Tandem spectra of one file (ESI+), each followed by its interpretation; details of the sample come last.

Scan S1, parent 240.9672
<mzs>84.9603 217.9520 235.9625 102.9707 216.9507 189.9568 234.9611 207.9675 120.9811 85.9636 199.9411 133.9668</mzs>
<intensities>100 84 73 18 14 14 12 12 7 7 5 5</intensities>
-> Reads as inorganic or metal-containing ion. It comes off at 0.5 min.

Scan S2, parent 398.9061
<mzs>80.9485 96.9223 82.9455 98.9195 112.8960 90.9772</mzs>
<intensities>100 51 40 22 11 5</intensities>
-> Reads as inorganic or metal-containing ion. It comes off at 0.6 min.

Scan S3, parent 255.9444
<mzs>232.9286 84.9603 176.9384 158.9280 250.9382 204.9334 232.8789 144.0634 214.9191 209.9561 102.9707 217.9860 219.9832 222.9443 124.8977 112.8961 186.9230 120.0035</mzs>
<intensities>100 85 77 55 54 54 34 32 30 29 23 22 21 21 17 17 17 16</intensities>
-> Reads as inorganic or metal-containing ion. It comes off at 0.6 min.

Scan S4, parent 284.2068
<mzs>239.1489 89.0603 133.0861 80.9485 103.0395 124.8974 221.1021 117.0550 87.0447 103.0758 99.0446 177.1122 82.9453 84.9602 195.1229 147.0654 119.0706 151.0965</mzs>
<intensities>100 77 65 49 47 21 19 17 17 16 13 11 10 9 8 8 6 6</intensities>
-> C12H30NO6+; most likely C12H26O6 as [M+NH4]+. No structure assigned. It comes off at 0.7 min.
Assigned peaks: 239.1489 C10H23O6+ | 195.1229 C8H19O5+ | 151.0965 C6H15O4+ | 147.0654 C6H11O4+ | 133.0861 C6H13O3+ | 119.0706 C5H11O3+ | 117.0550 C5H9O3+ | 103.0758 C5H11O2+ | 103.0395 C4H7O3+ | 99.0446 C5H7O2+ | 89.0603 C4H9O2+ | 87.0447 C4H7O2+

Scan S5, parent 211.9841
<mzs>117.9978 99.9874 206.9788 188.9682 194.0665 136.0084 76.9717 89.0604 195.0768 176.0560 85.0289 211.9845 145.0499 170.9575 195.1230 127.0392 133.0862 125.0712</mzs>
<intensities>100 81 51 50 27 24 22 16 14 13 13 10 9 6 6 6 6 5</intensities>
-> Unassigned. It comes off at 0.8 min.

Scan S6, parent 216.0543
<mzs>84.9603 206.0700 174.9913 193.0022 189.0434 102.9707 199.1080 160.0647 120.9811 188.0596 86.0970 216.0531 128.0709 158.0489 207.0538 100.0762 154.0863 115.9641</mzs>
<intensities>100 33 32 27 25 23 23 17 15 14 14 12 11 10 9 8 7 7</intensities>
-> Reads as calcium adduct ion (CaC7H14NO4+). It comes off at 0.9 min.

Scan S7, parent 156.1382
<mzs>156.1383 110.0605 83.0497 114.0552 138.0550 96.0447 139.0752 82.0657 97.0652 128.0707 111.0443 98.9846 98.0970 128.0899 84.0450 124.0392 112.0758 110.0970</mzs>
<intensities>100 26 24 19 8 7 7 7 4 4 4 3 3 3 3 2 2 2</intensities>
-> C9H18NO+; most likely C9H17NO as [M+H]+. No structure assigned. It comes off at 0.9 min.

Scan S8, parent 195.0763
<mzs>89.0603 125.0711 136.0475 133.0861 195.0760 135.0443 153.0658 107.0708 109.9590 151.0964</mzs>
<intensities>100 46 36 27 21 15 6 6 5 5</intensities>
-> The ion is C9H11N2O3+. It comes off at 1.0 min.

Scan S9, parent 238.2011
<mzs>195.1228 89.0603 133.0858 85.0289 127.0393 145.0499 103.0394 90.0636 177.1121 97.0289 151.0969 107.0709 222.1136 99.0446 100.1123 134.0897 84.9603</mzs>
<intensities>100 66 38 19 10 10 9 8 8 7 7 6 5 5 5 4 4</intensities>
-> Best ion formula, uncertain: C11H28NO4+. This spectrum alone may not be enough to confirm it. Some main peaks are unassigned, so the spectrum may be mixed. It comes off at 1.0 min.

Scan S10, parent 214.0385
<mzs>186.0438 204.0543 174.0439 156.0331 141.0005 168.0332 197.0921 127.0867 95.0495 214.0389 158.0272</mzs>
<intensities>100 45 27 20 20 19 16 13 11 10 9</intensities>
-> Reads as metal adduct ion. It comes off at 1.1 min.

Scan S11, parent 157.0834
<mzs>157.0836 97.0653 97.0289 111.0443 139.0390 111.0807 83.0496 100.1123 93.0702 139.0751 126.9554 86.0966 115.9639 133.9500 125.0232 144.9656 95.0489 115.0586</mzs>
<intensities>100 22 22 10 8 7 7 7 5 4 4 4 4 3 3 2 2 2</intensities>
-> By mass alone: 111.0443 C6H7O2+, 97.0289 C5H5O2+, 83.0496 C5H7O+. It comes off at 1.7 min.

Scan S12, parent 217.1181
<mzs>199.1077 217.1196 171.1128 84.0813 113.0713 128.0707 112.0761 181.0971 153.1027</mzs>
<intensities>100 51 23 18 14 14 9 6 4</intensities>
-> Tentatively 1,3-bis(2-hydroxyethyl)-5,5-dimethylimidazolidine-2,4-dione, CC1(C)C(=O)N(CCO)C(=O)N1CCO (C9H16N2O4, [M+H]+). It comes off at 1.9 min.
Candidates for C9H16N2O4 [M+H]+, with the chance of each: 1,3-bis(2-hydroxyethyl)-5,5-dimethylimidazolidine-2,4-dione, CC1(C)C(=O)N(CCO)C(=O)N1CCO, p=0.52 | 5-ethyl-1,3-bis(2-hydroxyethyl)imidazolidine-2,4-dione, CCC1C(=O)N(CCO)C(=O)N1CCO, p=0.05 | none of these, p=0.43
Assigned peaks: 217.1196 C9H17N2O4+ (precursor) | 199.1077 C9H15N2O3+ | 181.0971 C9H13N2O2+ | 171.1128 C8H15N2O2+ | 153.1027 C8H13N2O+ | 128.0707 C6H10NO2+ | 113.0713 C5H9N2O+ | 112.0761 C6H10NO+ | 84.0813 C5H10N+

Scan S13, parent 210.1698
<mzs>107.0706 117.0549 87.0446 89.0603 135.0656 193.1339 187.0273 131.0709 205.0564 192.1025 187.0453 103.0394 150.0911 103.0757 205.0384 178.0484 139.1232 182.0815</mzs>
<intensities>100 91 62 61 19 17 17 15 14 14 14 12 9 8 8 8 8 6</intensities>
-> Best ion formula, uncertain: C9H24NO4+. It comes off at 2.1 min.
Assigned peaks: 107.0706 C4H11O3+ | 103.0757 C5H11O2+ | 103.0394 C4H7O3+ | 89.0603 C4H9O2+ | 87.0446 C4H7O2+

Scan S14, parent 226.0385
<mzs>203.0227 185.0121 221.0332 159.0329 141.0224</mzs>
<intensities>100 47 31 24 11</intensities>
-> Reads as calcium adduct ion (CaC8H12NO4+). It comes off at 2.2 min.

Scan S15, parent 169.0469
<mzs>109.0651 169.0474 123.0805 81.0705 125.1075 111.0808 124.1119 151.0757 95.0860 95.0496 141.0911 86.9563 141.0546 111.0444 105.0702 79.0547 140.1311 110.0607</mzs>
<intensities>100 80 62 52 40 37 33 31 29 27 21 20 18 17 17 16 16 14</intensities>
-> Best ion formula, uncertain: C6H10NaO4+. This spectrum alone may not be enough to confirm it. Some main peaks are unassigned, so the spectrum may be mixed. It comes off at 2.2 min.

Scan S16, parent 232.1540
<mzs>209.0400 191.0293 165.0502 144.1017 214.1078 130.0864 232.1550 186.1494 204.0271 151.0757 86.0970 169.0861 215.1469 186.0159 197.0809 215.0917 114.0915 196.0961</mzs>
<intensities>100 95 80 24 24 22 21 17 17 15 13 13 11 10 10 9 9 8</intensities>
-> Best ion formula, uncertain: C11H22NO4+. This ion alone may not settle the call. Some main peaks are unassigned, so the spectrum may be mixed. It comes off at 2.3 min.

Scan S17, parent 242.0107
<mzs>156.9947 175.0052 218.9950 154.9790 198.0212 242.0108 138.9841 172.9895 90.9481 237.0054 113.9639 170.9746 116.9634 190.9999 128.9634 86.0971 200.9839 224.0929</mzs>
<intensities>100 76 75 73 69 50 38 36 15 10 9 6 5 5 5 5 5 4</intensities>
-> Reads as iron adduct ion (FeC8H12NO4+). It comes off at 2.3 min.

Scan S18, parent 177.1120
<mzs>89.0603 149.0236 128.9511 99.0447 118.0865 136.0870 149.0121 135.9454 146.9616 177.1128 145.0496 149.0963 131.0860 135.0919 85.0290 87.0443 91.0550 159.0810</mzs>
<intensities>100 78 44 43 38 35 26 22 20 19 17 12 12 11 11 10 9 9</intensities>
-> The ion is C8H17O4+. Some main peaks are unassigned, so the spectrum may be mixed. It comes off at 2.4 min.

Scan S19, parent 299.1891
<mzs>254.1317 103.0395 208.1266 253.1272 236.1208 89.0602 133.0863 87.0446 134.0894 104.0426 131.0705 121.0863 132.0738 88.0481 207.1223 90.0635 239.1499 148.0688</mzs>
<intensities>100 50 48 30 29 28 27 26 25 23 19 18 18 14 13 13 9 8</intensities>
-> The ion is C12H28NO7+. The selected precursor is its M+1 isotope peak. It comes off at 2.5 min.

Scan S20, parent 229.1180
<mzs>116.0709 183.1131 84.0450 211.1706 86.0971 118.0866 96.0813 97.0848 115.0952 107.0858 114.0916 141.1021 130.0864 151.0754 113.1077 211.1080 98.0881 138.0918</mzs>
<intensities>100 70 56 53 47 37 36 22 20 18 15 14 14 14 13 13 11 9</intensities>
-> [M+H]+ of C10H16N2O4; a weak lead is Pyroglutamylvaline, CC(C)C(NC(=O)C1CCC(=O)N1)C(=O)O or something close to it. Likely class: Carboxylic acids and derivatives. It comes off at 2.5 min.
Candidates for C10H16N2O4 [M+H]+, with the chance of each: Pyroglutamylvaline, CC(C)C(NC(=O)C1CCC(=O)N1)C(=O)O, p=0.15 | none of these, p=0.85
Assigned peaks: 211.1080 C10H15N2O3+ | 183.1131 C9H15N2O2+ | 151.0754 C9H11O2+ | 141.1021 C7H13N2O+ | 138.0918 C8H12NO+ | 130.0864 C6H12NO2+ | 118.0866 C5H12NO2+ | 116.0709 C5H10NO2+ | 114.0916 C6H12NO+ | 113.1077 C6H13N2+ | 107.0858 C8H11+ | 96.0813 C6H10N+ | 86.0971 C5H12N+ | 84.0450 C4H6NO+

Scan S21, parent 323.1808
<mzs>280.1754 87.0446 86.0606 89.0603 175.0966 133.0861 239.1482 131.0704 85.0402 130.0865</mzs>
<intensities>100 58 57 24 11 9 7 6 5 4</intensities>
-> Precursor loses HNCO to 280.1754. Tentative formulas, best first: C13H27N2O7+ 0.53. Under C13H27N2O7+: assigned ions: 280.1754 C12H26NO6+, 175.0966 C8H15O4+, 133.0861 C6H13O3+, 131.0704 C6H11O3+, 130.0865 C6H12NO2+, 89.0603 C4H9O2+, 87.0446 C4H7O2+, 86.0606 C4H8NO+, 85.0402 C3H5N2O+. It comes off at 2.6 min.

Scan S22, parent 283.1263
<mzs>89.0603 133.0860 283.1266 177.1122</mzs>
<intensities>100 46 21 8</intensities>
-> [M+Na]+ of C11H20N2O5; a weak lead is gamma-Glutamylleucine, CC(C)CC(NC(=O)CCC(N)C(=O)O)C(=O)O or something close to it. This ion alone may not settle the call. It comes off at 2.6 min.
Assigned peaks: 283.1266 C11H20N2NaO5+ (precursor) | 177.1122 C8H17O4+ | 133.0860 C6H13O3+ | 89.0603 C4H9O2+

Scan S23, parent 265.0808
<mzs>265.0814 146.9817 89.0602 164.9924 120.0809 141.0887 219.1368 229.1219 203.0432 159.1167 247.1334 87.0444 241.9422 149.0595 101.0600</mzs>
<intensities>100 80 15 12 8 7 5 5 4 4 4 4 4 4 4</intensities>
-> [M+Na]+ of C8H19O6P, probably 2-(2-butoxyethoxy)ethyl dihydrogen phosphate, CCCCOCCOCCOP(=O)(O)O. It comes off at 2.9 min.
Candidates for C8H19O6P [M+Na]+, with the chance of each: 2-(2-butoxyethoxy)ethyl dihydrogen phosphate, CCCCOCCOCCOP(=O)(O)O, p=0.70 | none of these, p=0.30
Assigned peaks: 265.0814 C8H19NaO6P+ (precursor) | 164.9924 C2H7NaO5P+ | 146.9817 C2H5NaO4P+ | 141.0887 C6H14NaO2+ | 101.0600 C5H9O2+ | 89.0602 C4H9O2+ | 87.0444 C4H7O2+

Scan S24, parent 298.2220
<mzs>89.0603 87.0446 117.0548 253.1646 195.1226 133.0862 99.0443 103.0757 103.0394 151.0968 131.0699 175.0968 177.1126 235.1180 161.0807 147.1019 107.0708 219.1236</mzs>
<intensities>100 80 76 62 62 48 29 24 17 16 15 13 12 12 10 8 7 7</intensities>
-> C13H32NO6+; most likely C13H28O6 as [M+NH4]+. No structure assigned. It comes off at 3.0 min.
Assigned peaks: 253.1646 C11H25O6+ | 195.1226 C8H19O5+ | 161.0807 C7H13O4+ | 151.0968 C6H15O4+ | 147.1019 C7H15O3+ | 133.0862 C6H13O3+ | 131.0699 C6H11O3+ | 117.0548 C5H9O3+ | 107.0708 C4H11O3+ | 103.0757 C5H11O2+ | 103.0394 C4H7O3+ | 99.0443 C5H7O2+ | 89.0603 C4H9O2+ | 87.0446 C4H7O2+

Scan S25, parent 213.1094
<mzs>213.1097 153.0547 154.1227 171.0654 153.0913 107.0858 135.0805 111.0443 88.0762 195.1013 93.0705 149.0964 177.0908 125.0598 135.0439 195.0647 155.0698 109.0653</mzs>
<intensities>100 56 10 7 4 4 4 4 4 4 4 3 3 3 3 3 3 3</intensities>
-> The ion is C9H18NaO4+. This ion alone may not settle the call. It comes off at 3.1 min.

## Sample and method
Mass spectrometer: Q Exactive
Study design: Dissolved organic matter was collected from seawater at reef and nearshore sites around Aruba to profile its chemistry by untargeted mass spectrometry. Reef and nearshore site types are compared, with extraction and analysis blanks included.
Method: C18 reverse phase, Q Exactive
Run type: blank
Study: DOM samples from Aruba 2019
Tags: dissolved organic matter
